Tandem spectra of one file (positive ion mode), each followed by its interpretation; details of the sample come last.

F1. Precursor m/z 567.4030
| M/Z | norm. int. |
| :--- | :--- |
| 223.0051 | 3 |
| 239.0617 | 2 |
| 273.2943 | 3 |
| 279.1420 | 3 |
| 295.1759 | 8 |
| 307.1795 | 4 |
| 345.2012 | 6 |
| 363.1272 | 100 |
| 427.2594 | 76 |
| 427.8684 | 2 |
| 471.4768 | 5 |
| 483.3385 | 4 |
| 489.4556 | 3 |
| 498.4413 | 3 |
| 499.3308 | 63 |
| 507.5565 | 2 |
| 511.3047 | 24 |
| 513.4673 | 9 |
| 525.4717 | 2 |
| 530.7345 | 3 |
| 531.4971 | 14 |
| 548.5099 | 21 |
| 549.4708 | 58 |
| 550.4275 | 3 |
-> The ion is C36H55O5+. A better scan would help confirm this. Much of the strong signal is not assigned to this ion. Eluted at 1096 s.

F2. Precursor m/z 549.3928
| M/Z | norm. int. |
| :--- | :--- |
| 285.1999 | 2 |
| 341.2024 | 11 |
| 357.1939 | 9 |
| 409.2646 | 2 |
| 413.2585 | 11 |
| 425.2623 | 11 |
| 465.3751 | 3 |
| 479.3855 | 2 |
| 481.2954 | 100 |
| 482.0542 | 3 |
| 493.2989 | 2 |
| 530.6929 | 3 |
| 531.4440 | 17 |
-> Ion formula probably C36H53O4+. A better scan would help confirm this. Much of the strong signal is not assigned to this ion. Eluted at 1098 s.

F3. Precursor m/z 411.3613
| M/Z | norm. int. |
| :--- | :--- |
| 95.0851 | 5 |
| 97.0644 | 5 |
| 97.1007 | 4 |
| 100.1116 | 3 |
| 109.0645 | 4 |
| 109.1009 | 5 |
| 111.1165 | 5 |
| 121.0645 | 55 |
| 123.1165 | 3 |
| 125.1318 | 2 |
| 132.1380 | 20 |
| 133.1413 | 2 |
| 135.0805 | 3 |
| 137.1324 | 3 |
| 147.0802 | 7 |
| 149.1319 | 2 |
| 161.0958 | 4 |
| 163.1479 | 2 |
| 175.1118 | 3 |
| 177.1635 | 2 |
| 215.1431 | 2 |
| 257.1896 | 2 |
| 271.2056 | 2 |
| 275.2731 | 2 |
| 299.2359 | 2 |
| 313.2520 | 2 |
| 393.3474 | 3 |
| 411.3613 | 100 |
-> Ion C29H47O+, likely [M+H]+ of C29H46O; structure open. Confidence 0.85. Eluted at 1101 s.
Ranked candidates for C29H46O [M+H]+: CCC(CCC(C)C1CCC2C3CC=C4CC(=O)C=CC4(C)C3CCC12C)C(C)C 0.48 | 5DFB5B8A-B23B-476A-A16D-E3081D5A7195, CCC(CCC(C)C1CCC2C3CCC4=CC=CC(=O)C4(C)C3CCC12C)C(C)C 0.05 | something else 0.47
Peak assignments: 411.3613: precursor | 299.2359: C21H31O+ | 175.1118: C12H15O+ | 161.0958: C11H13O+ | 147.0802: C10H11O+ | 137.1324: C10H17+ | 135.0805: C9H11O+ | 123.1165: C9H15+ | 121.0645: C8H9O+ | 111.1165: C8H15+ | 109.1009: C8H13+ | 109.0645: C7H9O+ | 97.1007: C7H13+ | 97.0644: C6H9O+ | 95.0851: C7H11+

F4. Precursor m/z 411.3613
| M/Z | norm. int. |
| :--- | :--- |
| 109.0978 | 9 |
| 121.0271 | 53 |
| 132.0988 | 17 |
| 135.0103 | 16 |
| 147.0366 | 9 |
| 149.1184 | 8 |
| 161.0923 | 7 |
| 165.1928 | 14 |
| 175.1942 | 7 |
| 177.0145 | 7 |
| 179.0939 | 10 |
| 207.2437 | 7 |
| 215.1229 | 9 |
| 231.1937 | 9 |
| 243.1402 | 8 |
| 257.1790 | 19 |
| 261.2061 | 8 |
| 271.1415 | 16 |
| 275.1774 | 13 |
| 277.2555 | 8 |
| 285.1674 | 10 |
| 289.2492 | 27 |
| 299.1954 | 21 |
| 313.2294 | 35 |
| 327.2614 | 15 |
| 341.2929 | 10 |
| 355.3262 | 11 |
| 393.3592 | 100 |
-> The ion is C29H47O+. A better scan would help confirm this. Much of the strong signal is not assigned to this ion. Eluted at 1101 s.

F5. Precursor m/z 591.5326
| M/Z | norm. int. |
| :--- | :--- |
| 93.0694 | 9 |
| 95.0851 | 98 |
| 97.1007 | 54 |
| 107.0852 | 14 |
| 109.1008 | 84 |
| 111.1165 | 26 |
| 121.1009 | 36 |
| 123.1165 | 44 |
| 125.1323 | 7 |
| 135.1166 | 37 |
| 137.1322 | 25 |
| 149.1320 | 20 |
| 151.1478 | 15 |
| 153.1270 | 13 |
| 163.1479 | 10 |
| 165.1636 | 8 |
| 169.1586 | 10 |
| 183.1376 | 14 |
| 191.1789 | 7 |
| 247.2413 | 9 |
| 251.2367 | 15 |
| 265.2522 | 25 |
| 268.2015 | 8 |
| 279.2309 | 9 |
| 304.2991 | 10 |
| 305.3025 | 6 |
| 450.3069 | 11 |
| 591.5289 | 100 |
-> Candidate ion formulas, none certain: C38H71O4+ (score 0.87, explains 93%). Under C38H71O4+: peaks explained: 279.2309 C18H31O2+, 265.2522 C18H33O+, 251.2367 C17H31O+, 247.2413 C18H31+, 191.1789 C14H23+, 183.1376 C11H19O2+, 169.1586 C11H21O+, 165.1636 C12H21+, 163.1479 C12H19+, 153.1270 C10H17O+, 151.1478 C11H19+, 149.1320 C11H17+, 137.1322 C10H17+, 135.1166 C10H15+, 125.1323 C9H17+, 123.1165 C9H15+, 121.1009 C9H13+, 111.1165 C8H15+, 109.1008 C8H13+, 107.0852 C8H11+, 97.1007 C7H13+, 95.0851 C7H11+, 93.0694 C7H9+. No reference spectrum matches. Eluted at 1106 s.

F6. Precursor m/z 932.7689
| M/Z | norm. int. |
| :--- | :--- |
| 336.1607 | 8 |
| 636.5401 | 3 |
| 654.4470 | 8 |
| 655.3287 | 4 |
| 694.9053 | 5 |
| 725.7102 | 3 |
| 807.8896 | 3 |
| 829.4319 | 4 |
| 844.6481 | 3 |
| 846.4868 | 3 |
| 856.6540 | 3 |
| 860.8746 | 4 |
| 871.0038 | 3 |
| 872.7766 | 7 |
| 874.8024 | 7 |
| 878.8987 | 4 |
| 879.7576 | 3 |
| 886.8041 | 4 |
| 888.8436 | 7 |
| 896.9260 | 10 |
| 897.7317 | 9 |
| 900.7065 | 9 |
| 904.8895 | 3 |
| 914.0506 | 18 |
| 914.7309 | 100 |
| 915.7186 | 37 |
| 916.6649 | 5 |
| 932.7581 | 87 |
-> Ion formula probably C60H102NO6+. Eluted at 1109 s.
Peak assignments: 932.7581: precursor | 914.7309: C60H98O6+• | 897.7317: C60H97O5+ loss of H2O + NH3

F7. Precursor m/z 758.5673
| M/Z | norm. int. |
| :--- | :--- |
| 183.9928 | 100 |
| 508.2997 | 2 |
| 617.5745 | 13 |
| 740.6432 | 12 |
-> Ion formula probably C42H81NO8P+. A better scan would help confirm this. Eluted at 1109 s.

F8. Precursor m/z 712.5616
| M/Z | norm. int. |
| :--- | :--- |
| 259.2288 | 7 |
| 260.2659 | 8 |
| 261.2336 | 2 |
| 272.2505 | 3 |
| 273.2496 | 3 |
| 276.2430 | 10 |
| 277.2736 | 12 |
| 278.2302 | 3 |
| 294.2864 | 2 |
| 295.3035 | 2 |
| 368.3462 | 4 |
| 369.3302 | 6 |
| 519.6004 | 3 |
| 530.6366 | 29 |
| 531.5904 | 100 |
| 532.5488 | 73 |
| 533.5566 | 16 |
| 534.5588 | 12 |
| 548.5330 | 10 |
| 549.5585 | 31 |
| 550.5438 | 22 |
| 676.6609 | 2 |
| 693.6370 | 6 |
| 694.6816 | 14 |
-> Ion formula probably C41H76NO8+. The selected precursor is its M+2 isotope peak. Eluted at 1112 s.

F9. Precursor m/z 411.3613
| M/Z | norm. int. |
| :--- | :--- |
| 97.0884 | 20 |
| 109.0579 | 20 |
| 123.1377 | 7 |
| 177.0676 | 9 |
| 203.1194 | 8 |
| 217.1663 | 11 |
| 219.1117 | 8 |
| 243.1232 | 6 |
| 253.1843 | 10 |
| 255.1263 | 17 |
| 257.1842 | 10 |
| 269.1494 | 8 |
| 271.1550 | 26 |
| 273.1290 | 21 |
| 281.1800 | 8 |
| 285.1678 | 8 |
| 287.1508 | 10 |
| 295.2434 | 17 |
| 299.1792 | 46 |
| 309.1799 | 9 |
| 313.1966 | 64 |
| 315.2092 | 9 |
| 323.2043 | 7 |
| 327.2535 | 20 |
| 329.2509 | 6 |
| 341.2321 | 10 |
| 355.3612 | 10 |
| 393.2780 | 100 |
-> The ion is C29H47O+. A better scan would help confirm this. Much of the strong signal is not assigned to this ion. Eluted at 1114 s.

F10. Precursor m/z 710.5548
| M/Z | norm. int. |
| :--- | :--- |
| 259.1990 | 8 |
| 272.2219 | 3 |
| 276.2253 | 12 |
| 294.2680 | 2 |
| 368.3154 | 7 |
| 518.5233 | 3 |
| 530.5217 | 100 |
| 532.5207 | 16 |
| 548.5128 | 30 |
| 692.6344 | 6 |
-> Ion formula probably C41H76NO8+. A better scan would help confirm this. Eluted at 1117 s.

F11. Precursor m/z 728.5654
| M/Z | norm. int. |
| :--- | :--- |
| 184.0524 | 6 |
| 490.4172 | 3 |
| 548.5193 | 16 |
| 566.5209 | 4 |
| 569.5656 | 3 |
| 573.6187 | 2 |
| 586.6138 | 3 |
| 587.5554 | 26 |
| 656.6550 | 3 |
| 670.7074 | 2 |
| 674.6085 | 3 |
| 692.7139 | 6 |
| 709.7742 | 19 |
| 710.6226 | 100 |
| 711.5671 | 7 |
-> Ion formula probably C41H78NO9+. A better scan would help confirm this. Much of the strong signal is not assigned to this ion. Eluted at 1117 s.

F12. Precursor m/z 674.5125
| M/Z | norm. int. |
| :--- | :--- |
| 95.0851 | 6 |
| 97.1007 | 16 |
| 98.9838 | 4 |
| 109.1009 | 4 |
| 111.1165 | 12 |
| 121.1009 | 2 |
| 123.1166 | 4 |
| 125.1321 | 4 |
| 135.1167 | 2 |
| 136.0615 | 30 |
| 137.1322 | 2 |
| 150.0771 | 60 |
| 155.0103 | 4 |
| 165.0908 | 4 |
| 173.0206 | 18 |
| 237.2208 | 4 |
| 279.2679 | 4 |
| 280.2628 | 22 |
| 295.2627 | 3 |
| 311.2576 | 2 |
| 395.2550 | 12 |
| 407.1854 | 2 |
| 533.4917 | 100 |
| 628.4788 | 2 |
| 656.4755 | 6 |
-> Ion C37H73NO7P+, likely [M+H]+ of C37H72NO7P; structure open. Likely class: Glycerophospholipids. Confidence 0.79. Eluted at 1121 s.
Peak assignments: 533.4917: C35H65O3+ | 395.2550: C19H40O6P+ | 280.2628: C18H34NO+ | 279.2679: C19H35O+ | 237.2208: C16H29O+ | 173.0206: C3H10O6P+ | 125.1321: C9H17+ | 111.1165: C8H15+ | 109.1009: C8H13+ | 97.1007: C7H13+ | 95.0851: C7H11+

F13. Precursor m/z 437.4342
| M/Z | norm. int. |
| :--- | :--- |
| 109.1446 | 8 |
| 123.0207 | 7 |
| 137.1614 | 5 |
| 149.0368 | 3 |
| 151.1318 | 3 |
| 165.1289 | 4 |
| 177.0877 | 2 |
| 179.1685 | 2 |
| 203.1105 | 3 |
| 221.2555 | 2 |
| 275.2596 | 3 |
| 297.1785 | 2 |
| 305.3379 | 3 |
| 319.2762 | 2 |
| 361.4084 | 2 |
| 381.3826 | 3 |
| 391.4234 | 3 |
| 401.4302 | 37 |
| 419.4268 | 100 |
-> The ion is C29H57O2+. A better scan would help confirm this. Eluted at 1121 s.

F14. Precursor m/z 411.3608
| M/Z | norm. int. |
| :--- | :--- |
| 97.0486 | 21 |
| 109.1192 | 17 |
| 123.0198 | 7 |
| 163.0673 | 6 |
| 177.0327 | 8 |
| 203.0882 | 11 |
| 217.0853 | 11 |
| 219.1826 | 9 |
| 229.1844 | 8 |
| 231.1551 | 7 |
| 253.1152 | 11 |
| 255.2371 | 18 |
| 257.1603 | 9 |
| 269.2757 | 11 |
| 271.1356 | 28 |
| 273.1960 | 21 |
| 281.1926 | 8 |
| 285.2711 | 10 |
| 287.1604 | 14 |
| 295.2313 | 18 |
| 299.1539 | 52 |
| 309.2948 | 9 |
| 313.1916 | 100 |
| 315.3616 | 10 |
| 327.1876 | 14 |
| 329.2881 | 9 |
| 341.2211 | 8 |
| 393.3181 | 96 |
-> The ion is C29H47O+. A better scan would help confirm this. Much of the strong signal is not assigned to this ion. Eluted at 1122 s.

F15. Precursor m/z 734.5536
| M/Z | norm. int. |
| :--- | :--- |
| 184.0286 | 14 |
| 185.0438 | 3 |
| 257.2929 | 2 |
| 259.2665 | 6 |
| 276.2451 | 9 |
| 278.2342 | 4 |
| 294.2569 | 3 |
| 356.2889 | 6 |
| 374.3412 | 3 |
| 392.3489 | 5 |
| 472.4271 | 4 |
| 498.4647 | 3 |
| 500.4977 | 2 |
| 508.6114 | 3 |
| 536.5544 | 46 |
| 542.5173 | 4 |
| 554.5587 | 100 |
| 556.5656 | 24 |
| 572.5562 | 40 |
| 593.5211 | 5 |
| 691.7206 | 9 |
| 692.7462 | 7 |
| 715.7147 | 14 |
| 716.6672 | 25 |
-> The ion is C43H76NO8+. A better scan would help confirm this. Eluted at 1125 s.

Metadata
Source given for the study: soil microbial community
MS platform: LTQ Orbitrap Velos Pro
Run details: material: arid grassland soil; time: 10 min after wet-up; method: LC-MS/MS positive mode, reversed-phase lipidomics; treatment: rewetting with water to 19% gravimetric water
Title: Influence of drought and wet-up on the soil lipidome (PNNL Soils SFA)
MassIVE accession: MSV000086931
